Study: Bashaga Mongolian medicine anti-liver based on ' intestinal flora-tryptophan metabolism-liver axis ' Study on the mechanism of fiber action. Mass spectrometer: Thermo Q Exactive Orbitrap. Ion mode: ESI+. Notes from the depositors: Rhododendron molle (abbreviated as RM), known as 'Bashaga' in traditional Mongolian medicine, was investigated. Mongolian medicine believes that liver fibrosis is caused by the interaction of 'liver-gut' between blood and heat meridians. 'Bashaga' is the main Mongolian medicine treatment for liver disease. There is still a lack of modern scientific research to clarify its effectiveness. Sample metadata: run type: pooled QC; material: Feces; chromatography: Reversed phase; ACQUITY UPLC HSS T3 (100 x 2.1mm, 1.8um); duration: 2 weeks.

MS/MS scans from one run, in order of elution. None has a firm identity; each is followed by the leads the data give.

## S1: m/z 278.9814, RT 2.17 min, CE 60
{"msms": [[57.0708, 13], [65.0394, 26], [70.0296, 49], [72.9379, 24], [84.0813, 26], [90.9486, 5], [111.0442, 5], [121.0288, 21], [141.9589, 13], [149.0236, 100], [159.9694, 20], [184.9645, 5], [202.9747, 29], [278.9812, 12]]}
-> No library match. No formula scored well. Fragments with one fitting formula: 111.0442 C6H7O2+, 70.0296 C3H4NO+.

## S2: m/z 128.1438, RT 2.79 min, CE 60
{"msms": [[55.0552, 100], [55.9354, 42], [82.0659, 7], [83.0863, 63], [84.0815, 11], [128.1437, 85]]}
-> Tentatively N,N-Dimethylcyclohexanamine, CN(C)C1CCCCC1 (C8H17N, [M+H]+). Class: Organonitrogen compounds.
Structure candidates for C8H17N [M+H]+, most likely first: N,N-Dimethylcyclohexanamine, CN(C)C1CCCCC1 (67%) | not listed (33%)
Fragment ions: 55.0552: C4H7+ loss of C4H11N | 83.0863: C6H11+ loss of C2H7N | 84.0815: C5H10N+ loss of C3H8 | 128.1437: precursor

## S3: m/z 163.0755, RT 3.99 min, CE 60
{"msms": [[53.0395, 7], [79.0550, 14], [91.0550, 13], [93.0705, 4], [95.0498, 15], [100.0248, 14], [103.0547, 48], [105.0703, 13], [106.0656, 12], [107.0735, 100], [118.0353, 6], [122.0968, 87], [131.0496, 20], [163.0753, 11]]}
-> Ion formula probably C10H11O2+. Some main peaks are unassigned, so the spectrum may be mixed.

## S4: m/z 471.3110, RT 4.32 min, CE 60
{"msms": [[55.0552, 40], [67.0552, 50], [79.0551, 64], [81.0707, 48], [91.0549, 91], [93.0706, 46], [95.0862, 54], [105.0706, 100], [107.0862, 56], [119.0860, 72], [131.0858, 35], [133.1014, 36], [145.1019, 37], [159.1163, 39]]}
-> Ion formula probably C29H43O5+.
Fragment ions: 55.0552: C4H7+ | 67.0552: C5H7+ | 79.0551: C6H7+ | 81.0707: C6H9+ | 91.0549: C7H7+ | 93.0706: C7H9+ | 95.0862: C7H11+ | 105.0706: C8H9+ | 107.0862: C8H11+ | 119.0860: C9H11+ | 131.0858: C10H11+ | 133.1014: C10H13+ | 145.1019: C11H13+

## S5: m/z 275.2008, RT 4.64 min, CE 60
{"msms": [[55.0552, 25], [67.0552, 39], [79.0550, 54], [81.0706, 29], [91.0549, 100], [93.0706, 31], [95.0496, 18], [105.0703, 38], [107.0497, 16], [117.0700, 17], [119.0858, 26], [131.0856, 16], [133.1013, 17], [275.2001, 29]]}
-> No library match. No formula scored well. Fragments with one fitting formula: 119.0858 C9H11+, 117.0700 C9H9+, 107.0497 C7H7O+, 105.0703 C8H9+, 95.0496 C6H7O+, 93.0706 C7H9+, 91.0549 C7H7+, 81.0706 C6H9+, 79.0550 C6H7+. Often a marker: 91.0549 (benzyl or tropylium); isomers are possible.

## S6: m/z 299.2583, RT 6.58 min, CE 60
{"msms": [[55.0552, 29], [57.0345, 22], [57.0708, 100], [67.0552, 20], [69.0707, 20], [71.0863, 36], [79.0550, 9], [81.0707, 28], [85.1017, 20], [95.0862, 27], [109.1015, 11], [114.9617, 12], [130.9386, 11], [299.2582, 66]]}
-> Tentatively the lipid MG 15:0 (C18H36O4, [M+H-H2O]+).
Fragment ions: 55.0552: C4H7+ | 57.0345: C3H5O+ | 57.0708: C4H9+ | 67.0552: C5H7+ | 69.0707: C5H9+ | 71.0863: C5H11+ | 79.0550: C6H7+ | 81.0707: C6H9+ | 85.1017: C6H13+ | 95.0862: C7H11+ | 109.1015: C8H13+ loss of C10H22O3 | 299.2582: precursor

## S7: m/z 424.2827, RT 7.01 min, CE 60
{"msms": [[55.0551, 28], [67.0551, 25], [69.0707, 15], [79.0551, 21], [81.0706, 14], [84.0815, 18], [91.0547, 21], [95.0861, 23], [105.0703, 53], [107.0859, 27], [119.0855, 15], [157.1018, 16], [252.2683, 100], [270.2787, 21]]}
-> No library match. No formula scored well. Fragments with one fitting formula: 157.1018 C12H13+, 107.0859 C8H11+, 105.0703 C8H9+, 95.0861 C7H11+, 91.0547 C7H7+, 84.0815 C5H10N+, 81.0706 C6H9+, 79.0551 C6H7+, 69.0707 C5H9+. Often a marker: 91.0547 (benzyl or tropylium), 84.0815 (lysine or pipecolate immonium); isomers are possible.

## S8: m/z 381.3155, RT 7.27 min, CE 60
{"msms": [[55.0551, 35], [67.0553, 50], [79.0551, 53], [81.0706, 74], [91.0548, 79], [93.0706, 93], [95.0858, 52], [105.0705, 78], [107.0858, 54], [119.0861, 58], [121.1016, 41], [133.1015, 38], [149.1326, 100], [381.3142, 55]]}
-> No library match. No formula scored well. Fragments with one fitting formula: 133.1015 C10H13+, 121.1016 C9H13+, 119.0861 C9H11+, 107.0858 C8H11+, 105.0705 C8H9+, 95.0858 C7H11+, 93.0706 C7H9+, 91.0548 C7H7+, 81.0706 C6H9+, 79.0551 C6H7+. Often a marker: 91.0548 (benzyl or tropylium); isomers are possible.

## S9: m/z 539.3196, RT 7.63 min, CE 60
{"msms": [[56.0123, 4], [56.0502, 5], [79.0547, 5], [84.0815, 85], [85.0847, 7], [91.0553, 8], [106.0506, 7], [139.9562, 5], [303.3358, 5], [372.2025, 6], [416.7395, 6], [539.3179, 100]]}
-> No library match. Formula candidates: C23H48N4O8P+ 0.38; C27H48N4O3PS+ 0.19. Fragments with one fitting formula: 106.0506 C3H8NO3+, 84.0815 C5H10N+, 79.0547 C6H7+, 56.0502 C3H6N+. Often a marker: 84.0815 (lysine or pipecolate immonium); isomers are possible.

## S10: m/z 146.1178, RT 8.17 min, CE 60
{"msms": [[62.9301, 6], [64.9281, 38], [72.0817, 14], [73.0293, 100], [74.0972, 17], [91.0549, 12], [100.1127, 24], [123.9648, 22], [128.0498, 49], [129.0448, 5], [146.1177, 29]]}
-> Ion formula probably C7H16NO2+. This spectrum alone may not be enough to confirm it.
Fragment ions: 72.0817: C4H10N+ loss of C3H6O2 | 73.0293: C3H5O2+ loss of C4H11N | 74.0972: C4H12N+ loss of C3H4O2 | 100.1127: C6H14N+ loss of CH2O2 | 146.1177: precursor

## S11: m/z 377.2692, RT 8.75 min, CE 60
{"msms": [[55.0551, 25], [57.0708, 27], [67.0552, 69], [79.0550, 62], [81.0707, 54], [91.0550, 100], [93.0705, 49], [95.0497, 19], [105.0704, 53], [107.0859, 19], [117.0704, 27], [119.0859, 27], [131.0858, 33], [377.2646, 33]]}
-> Probably MG 20:5, C23H36O4, as [M+H]+.
Fragment ions: 55.0551: C4H7+ | 57.0708: C4H9+ | 67.0552: C5H7+ | 79.0550: C6H7+ | 81.0707: C6H9+ | 91.0550: C7H7+ | 93.0705: C7H9+ | 95.0497: C6H7O+ | 105.0704: C8H9+ | 107.0859: C8H11+ | 117.0704: C9H9+ | 119.0859: C9H11+ | 131.0858: C10H11+

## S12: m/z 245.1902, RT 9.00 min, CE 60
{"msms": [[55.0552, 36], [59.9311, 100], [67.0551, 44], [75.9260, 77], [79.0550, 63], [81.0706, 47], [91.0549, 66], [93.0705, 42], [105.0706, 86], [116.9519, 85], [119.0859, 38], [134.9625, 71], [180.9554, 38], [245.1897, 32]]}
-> Composition C17H25O+; not identified further.
Fragment ions: 55.0552: C4H7+ loss of C13H18O | 67.0551: C5H7+ loss of C12H18O | 79.0550: C6H7+ loss of C11H18O | 81.0706: C6H9+ loss of C11H16O | 91.0549: C7H7+ loss of C10H18O | 93.0705: C7H9+ loss of C10H16O | 105.0706: C8H9+ loss of C9H16O | 119.0859: C9H11+ loss of C8H14O | 245.1897: precursor

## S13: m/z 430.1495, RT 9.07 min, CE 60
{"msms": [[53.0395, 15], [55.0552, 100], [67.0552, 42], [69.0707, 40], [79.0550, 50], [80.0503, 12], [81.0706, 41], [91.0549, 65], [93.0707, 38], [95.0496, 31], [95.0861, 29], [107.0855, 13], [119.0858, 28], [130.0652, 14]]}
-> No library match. No formula scored well. Fragments with one fitting formula: 119.0858 C9H11+, 95.0861 C7H11+, 95.0496 C6H7O+, 93.0707 C7H9+, 91.0549 C7H7+, 81.0706 C6H9+, 80.0503 C5H6N+, 79.0550 C6H7+, 69.0707 C5H9+. Often a marker: 91.0549 (benzyl or tropylium); isomers are possible.

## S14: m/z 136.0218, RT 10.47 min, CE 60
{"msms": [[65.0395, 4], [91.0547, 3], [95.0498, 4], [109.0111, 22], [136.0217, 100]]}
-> Ion formula probably C7H6NS+.
Fragment ions: 65.0395: C5H5+ loss of C2HNS | 109.0111: C6H5S+ loss of HCN | 136.0217: precursor

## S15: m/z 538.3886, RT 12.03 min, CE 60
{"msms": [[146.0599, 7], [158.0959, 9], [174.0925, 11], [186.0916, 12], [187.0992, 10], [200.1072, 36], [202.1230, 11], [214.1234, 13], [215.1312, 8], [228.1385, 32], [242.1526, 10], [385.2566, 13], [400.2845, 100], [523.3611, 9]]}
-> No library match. No formula scored well.

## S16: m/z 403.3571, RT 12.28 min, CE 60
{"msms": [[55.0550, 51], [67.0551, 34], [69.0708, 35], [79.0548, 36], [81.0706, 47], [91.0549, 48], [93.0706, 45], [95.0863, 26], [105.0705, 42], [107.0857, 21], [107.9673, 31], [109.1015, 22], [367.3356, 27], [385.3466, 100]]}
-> Composition C27H47O2+; not identified further.
Fragment ions: 55.0550: C4H7+ | 67.0551: C5H7+ | 69.0708: C5H9+ | 79.0548: C6H7+ | 81.0706: C6H9+ | 91.0549: C7H7+ | 93.0706: C7H9+ | 95.0863: C7H11+ | 105.0705: C8H9+ | 107.0857: C8H11+ | 109.1015: C8H13+
